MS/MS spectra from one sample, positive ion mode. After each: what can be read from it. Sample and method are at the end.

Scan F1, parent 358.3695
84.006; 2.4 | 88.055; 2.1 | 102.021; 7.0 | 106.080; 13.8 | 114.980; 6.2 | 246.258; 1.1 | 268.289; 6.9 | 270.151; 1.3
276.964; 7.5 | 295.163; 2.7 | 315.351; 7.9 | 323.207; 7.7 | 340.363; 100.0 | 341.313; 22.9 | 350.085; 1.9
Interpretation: Ion formula probably C22H48NO2+. It comes off at 1671 s.

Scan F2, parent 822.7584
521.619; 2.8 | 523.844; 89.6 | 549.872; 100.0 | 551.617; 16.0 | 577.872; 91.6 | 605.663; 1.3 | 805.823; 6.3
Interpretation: Ion formula probably C51H100NO6+. Some main peaks are unassigned, so the spectrum may be mixed. It comes off at 1666 s.

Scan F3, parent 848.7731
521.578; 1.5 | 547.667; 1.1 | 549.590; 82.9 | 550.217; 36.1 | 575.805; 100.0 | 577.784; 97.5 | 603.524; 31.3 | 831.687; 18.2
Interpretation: Ion formula probably C53H102NO6+. Some main peaks are unassigned, so the spectrum may be mixed. It comes off at 1665 s.

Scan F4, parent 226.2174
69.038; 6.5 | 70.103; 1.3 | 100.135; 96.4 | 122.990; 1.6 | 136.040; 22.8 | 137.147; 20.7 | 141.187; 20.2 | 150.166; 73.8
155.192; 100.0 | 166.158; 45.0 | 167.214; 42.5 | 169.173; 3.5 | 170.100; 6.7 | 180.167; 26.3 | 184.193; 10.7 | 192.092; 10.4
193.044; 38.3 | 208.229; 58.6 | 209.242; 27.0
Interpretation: Ion formula probably C14H28NO+. This scan alone may not settle the call. Some main peaks are unassigned, so the spectrum may be mixed. It comes off at 1678 s.

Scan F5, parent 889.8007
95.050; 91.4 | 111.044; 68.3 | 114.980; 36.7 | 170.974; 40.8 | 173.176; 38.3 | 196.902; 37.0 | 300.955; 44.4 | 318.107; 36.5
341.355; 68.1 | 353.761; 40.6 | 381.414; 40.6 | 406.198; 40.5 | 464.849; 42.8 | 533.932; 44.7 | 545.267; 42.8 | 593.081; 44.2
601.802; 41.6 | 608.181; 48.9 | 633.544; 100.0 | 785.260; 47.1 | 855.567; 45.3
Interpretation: The ion is C55H105N2O6+. Another ion of the same compound would help confirm this. It comes off at 1672 s.

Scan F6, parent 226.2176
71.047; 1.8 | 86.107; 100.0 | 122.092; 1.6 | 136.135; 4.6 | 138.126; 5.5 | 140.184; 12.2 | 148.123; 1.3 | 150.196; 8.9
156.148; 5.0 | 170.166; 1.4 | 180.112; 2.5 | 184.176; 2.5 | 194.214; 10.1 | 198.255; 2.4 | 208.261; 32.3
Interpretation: Ion formula probably C14H28NO+. This scan alone may not settle the call. Some main peaks are unassigned, so the spectrum may be mixed. It comes off at 1663 s.

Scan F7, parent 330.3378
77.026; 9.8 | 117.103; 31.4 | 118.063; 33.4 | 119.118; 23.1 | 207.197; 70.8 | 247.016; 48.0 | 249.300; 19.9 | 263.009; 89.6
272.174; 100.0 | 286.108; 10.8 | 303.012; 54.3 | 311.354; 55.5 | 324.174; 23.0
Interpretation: Ion formula probably C20H44NO2+. Some main peaks are unassigned, so the spectrum may be mixed. It comes off at 1677 s.

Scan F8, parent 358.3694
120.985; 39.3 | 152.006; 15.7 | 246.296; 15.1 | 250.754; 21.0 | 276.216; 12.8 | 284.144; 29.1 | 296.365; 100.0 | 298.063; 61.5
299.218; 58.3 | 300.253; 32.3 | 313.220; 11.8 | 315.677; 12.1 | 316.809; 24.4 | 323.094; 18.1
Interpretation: Ion formula probably C22H48NO2+. It comes off at 1662 s.

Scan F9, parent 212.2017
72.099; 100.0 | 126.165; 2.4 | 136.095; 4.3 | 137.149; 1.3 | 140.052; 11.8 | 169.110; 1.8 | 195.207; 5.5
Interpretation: Ion formula probably C13H26NO+. Some main peaks are unassigned, so the spectrum may be mixed. It comes off at 1676 s.

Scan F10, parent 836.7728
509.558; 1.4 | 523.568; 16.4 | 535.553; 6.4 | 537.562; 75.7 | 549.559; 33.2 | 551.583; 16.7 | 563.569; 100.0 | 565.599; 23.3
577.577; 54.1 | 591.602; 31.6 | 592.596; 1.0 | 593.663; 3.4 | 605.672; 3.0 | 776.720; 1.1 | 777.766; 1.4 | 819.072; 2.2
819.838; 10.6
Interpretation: Ion formula probably C52H102NO6+. This scan alone may not settle the call. It comes off at 1678 s.

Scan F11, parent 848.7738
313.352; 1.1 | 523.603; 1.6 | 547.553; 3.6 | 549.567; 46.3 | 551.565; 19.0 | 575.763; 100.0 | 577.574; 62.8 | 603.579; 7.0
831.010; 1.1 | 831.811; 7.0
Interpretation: Ion formula probably C53H102NO6+. It comes off at 1673 s.

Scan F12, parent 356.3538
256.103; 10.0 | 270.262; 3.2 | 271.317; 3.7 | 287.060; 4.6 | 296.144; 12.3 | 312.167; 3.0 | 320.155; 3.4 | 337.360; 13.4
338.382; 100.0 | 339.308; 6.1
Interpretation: The ion is C22H46NO2+. Some main peaks are unassigned, so the spectrum may be mixed. It comes off at 1673 s.

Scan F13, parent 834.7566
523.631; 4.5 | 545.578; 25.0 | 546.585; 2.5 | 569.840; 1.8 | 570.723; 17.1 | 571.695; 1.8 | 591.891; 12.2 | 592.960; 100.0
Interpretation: Ion formula probably C52H100NO6+. This scan alone may not settle the call. Some main peaks are unassigned, so the spectrum may be mixed. It comes off at 1666 s.

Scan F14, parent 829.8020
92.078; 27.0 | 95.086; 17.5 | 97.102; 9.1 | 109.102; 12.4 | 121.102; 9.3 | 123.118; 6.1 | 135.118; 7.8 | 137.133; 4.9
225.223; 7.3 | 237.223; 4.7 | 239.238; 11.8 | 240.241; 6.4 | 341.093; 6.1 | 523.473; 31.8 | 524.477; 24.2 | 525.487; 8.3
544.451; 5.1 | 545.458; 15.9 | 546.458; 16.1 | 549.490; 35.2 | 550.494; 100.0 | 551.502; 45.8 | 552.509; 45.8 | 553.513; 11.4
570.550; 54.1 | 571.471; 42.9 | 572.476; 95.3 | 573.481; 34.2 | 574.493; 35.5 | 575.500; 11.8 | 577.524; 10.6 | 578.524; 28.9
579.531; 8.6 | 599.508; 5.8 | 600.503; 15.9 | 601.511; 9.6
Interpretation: Fragments with one fitting formula: 135.118 C10H15+, 123.118 C9H15+, 121.102 C9H13+, 109.102 C8H13+, 97.102 C7H13+, 95.086 C7H11+. It comes off at 1673 s.

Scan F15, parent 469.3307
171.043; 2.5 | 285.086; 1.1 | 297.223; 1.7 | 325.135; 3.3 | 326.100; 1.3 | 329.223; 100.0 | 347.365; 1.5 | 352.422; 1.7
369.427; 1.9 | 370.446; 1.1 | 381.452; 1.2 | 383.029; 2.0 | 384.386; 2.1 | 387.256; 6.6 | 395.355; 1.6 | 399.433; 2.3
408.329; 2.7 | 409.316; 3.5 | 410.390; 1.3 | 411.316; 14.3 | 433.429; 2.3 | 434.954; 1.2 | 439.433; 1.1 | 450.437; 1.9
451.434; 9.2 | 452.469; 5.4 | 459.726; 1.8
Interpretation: Ion formula probably C28H46NaO4+. This scan alone may not settle the call. Some main peaks are unassigned, so the spectrum may be mixed. It comes off at 1660 s.

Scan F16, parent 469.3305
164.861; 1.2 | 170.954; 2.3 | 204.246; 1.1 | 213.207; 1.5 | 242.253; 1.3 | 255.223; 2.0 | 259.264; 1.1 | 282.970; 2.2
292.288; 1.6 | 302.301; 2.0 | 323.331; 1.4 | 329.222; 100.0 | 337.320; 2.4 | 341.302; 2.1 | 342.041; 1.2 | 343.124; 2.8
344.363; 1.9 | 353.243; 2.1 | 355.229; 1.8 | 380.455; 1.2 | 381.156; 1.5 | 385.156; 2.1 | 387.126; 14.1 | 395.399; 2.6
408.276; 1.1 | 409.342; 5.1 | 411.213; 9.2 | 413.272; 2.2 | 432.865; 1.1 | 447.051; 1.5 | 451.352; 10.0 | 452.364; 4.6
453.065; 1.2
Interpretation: Ion formula probably C28H46NaO4+. This scan alone may not settle the call. Some main peaks are unassigned, so the spectrum may be mixed. It comes off at 1677 s.

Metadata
Source: Homo sapiens
Instrument: LTQ Orbitrap Velos
Preparation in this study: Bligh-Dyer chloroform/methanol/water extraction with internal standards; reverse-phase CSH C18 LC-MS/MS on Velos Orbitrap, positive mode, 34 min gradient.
Strain: HEK293T
Treatment: GFP plasmid
Time: 48 h
Material: cells
Study: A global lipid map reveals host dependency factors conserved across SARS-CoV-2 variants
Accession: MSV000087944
